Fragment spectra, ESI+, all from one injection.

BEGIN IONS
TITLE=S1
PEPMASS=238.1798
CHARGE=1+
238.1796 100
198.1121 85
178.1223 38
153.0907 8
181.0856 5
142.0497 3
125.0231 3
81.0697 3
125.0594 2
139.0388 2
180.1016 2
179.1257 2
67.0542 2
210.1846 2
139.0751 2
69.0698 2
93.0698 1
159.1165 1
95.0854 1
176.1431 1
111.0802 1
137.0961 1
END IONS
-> Composition C14H24NO2+; not identified further. This scan alone may not settle the call. Elutes at 298 s.

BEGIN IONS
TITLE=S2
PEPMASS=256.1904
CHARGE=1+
238.1798 100 C14H24NO2+ loss of H2O
62.0602 75 C2H8NO+ loss of C12H18O2
239.1634 11 C14H23O3+ loss of NH3
256.1910 10 precursor
81.0698 8 C6H9+ loss of C8H17NO3
239.1835 6
67.0542 6 C5H7+ loss of C9H19NO3
93.0698 5 C7H9+ loss of C7H17NO3
195.1377 5 C12H19O2+ loss of C2H7NO
149.1322 5 C11H17+ loss of C3H9NO3
107.0854 4
83.0854 4
159.1166 3
95.0853 3
121.1010 3
69.0698 3
109.1010 3
133.1009 3
135.1165 2
185.0958 2
79.0541 2
229.0855 2
END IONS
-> Tentatively the lipid NAE 12:2;O (C14H25NO3, [M+H]+). (p = 0.54). Elutes at 299 s.

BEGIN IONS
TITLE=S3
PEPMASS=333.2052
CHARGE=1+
333.2051 100 precursor
315.1950 48 C20H27O3+ loss of H2O
293.0577 26
255.1740 23 C18H23O+ loss of C2H6O3
273.1845 20 C18H25O2+ loss of C2H4O2
288.0522 17
297.1844 15 C20H25O2+ loss of 2 H2O
121.0646 14 C8H9O+
270.0418 14
185.0958 12 C13H13O+ loss of C7H16O3
83.0855 10 C6H11+
256.1805 10
109.1009 9 C8H13+
287.0915 8
219.1375 8 C14H19O2+ loss of C6H10O2
95.0854 8 C7H11+
311.0685 7
175.1115 7 C12H15O+ loss of C8H14O3
81.0697 6 C6H9+
199.1115 6 C14H15O+ loss of C6H14O3
213.1271 6 C15H17O+ loss of C5H12O3
269.1894 6 C19H25O+ loss of CH2O2 + H2O
END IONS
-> Ion C20H29O4+, likely [M+H]+ of C20H28O4; structure open. (p = 0.86). Elutes at 300 s.

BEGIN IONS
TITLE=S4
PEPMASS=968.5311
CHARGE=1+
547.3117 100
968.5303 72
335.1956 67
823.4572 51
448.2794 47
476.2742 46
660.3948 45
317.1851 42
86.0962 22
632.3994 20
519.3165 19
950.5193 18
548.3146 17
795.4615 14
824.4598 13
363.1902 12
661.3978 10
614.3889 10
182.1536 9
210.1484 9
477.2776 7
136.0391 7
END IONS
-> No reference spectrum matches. No confident formula. Neutral losses: H2O to 950.5193. By mass alone: 86.0962 C5H12N+. Elutes at 301 s.

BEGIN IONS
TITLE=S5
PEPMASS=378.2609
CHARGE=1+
378.2613 100 precursor
163.0724 26 C8H12NaO2+
177.0881 12 C9H14NaO2+
361.1255 10
264.1565 10 C13H23NNaO3+ loss of C7H14O
207.0987 5 C10H16NaO3+ loss of C10H21NO
343.1903 5
109.0284 5 C6H5O2+
133.1011 5 C10H13+
95.0854 5 C7H11+
81.0698 4 C6H9+
107.0853 4 C8H11+
119.0852 4 C9H11+
329.0988 4
145.1012 4 C11H13+
331.1139 4
109.1010 4 C8H13+
93.0697 4 C7H9+
169.0492 3 C8H9O4+
278.1719 3 C14H25NNaO3+ loss of C6H12O
121.1009 3 C9H13+
187.1478 3 C14H19+ loss of C6H18NNaO4
END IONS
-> Tentatively the lipid NAE 18:2;O2 (C20H37NO4, [M+Na]+). Another ion of the same compound would help confirm this. (p = 0.61). Elutes at 302 s.

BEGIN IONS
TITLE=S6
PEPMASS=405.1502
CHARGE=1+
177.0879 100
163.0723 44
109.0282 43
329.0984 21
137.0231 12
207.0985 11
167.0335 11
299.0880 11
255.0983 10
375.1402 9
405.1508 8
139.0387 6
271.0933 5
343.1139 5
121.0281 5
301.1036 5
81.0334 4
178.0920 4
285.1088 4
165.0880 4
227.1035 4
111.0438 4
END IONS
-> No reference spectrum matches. Candidate ion formulas, none certain: C19H26NaO8+ (97% of fragment height). By mass alone: 139.0387 C7H7O3+, 109.0282 C6H5O2+. Elutes at 302 s.

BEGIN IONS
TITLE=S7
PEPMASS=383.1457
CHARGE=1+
383.1451 100 precursor
323.1243 41 C18H20NaO4+ loss of C2H4O2
81.0698 7 C6H9+
109.0647 7 C7H9O+
324.1277 5
216.0390 4
351.1124 3
95.0853 3 C7H11+
275.0903 3 C15H15O5+ loss of C5H9NaO
249.0643 2
107.0854 2 C8H11+
109.1011 2 C8H13+
365.2472 2
79.0541 2 C6H7+
133.1008 2 C10H13+
93.0698 2 C7H9+
121.1007 2
119.0851 1
274.0836 1
145.1008 1
69.0699 1
159.1164 1
END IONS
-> Ion C20H24NaO6+, likely [M+Na]+ of C20H24O6; structure open. (p = 0.85). Elutes at 302 s.

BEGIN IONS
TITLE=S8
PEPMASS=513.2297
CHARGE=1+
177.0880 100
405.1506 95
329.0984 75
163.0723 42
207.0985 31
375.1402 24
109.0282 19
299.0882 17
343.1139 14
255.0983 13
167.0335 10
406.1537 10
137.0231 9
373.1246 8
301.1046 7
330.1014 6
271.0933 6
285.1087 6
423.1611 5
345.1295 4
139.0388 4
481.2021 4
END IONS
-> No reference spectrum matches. No confident formula. By mass alone: 109.0282 C6H5O2+. Elutes at 303 s.

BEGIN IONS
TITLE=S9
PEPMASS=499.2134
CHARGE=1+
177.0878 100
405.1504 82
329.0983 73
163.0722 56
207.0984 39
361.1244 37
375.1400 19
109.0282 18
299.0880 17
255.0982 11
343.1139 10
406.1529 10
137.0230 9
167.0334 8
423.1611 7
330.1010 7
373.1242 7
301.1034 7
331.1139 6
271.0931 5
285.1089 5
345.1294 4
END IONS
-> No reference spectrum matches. No confident formula. By mass alone: 109.0282 C6H5O2+. Elutes at 303 s.

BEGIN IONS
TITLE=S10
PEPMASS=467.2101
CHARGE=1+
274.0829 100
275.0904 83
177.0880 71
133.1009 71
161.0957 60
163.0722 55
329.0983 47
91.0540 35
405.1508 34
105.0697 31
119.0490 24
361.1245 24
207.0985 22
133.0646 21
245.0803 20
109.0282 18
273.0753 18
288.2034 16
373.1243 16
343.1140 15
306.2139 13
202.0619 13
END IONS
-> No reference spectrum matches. No confident formula. By mass alone: 133.1009 C10H13+, 109.0282 C6H5O2+, 105.0697 C8H9+, 91.0540 C7H7+. Elutes at 303 s.

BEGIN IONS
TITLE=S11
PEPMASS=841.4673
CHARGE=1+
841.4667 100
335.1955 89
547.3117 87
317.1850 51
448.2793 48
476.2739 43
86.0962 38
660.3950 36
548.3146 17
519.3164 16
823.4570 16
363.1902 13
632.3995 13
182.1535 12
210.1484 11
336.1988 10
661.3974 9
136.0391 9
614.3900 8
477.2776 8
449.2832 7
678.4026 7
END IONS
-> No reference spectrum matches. No confident formula. Neutral losses: H2O to 823.4570. By mass alone: 86.0962 C5H12N+. Elutes at 304 s.

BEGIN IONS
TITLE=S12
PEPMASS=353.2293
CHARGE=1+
353.2302 100 precursor
123.0802 20 C8H11O+
95.0853 15 C7H11+
165.1270 13 C11H17O+ loss of C7H17NaO4
141.0655 11
97.1010 11 C7H13+
140.0703 8
264.1590 8
335.2197 7 C18H32NaO4+ loss of H2O
81.0697 6 C6H9+
55.0544 5 C4H7+
257.1125 5
187.0708 4
67.0543 4 C5H7+
69.0698 4 C5H9+
107.0853 4 C8H11+
109.1011 4 C8H13+
200.1642 3
121.1009 3 C9H13+
93.0697 3 C7H9+
115.0862 3
261.2208 3 C18H29O+ loss of H5NaO4
END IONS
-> Tentative composition C18H34NaO5+. (p = 0.79). Elutes at 304 s.

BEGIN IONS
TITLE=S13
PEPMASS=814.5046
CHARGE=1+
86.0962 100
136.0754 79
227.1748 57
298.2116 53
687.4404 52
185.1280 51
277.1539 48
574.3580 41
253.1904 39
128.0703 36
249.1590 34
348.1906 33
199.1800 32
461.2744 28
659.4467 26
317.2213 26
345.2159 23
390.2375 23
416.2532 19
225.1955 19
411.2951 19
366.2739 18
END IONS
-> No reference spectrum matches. No confident formula. By mass alone: 136.0754 C8H10NO+, 128.0703 C6H10NO2+, 86.0962 C5H12N+. Elutes at 304 s.

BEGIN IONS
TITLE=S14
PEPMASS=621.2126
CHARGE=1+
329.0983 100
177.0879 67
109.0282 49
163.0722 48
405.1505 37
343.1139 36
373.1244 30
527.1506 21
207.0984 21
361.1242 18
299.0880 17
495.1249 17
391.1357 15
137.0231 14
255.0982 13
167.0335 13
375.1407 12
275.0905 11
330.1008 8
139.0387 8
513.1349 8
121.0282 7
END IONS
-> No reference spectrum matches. No confident formula. By mass alone: 139.0387 C7H7O3+, 109.0282 C6H5O2+. Elutes at 304 s.

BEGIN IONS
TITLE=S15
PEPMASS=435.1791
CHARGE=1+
133.1009 100 C10H13+
161.0957 71 C11H13O+
91.0540 63 C7H7+
119.0489 48 C8H7O+
105.0697 45 C8H9+
275.0907 34 C15H15O5+ loss of C11H12O
133.0646 22 C9H9O+
245.0802 16 C14H13O4+ loss of C12H14O2
435.1806 14 precursor
273.0751 12 C15H13O5+ loss of C11H14O
107.0489 11 C7H7O+
146.0723 9
365.1736 8 C23H25O4+ loss of C3H2O2
95.0853 8 C7H11+
81.0697 8 C6H9+
143.0853 7 C11H11+
393.1646 6
134.1042 6
67.0542 6 C5H7+
162.0990 6
131.0853 6 C10H11+
274.0816 6
END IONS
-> Tentative composition C26H27O6+. (p = 0.61). Elutes at 304 s.

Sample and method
Species: Alternaria
Acquired on: Q Exactive
Study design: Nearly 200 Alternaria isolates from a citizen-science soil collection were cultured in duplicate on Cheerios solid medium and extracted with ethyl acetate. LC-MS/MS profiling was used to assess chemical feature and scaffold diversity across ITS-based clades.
Time: 3 weeks
Material: fungal culture extract
Method: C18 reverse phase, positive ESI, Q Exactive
Extract: ethyl acetate
Data set: Chemical and Genetic Fungal Diversity
Accession: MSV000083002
